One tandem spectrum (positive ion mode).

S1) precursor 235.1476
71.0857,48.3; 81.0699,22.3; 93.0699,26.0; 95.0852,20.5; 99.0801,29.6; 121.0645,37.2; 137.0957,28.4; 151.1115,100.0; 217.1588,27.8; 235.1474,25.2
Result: Best ion formula, uncertain: C18H19+. May be an in-source fragment. Retention time: 6.6 min.

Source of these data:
Organism or sample type: Mus musculus
MS platform: Q Exactive
Preparation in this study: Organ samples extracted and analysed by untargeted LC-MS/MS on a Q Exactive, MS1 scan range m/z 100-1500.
Run details: material: heart; sex: female
Data set: ABX 3D Mouse Plates 22-28
Keywords: 3DMouse
MassIVE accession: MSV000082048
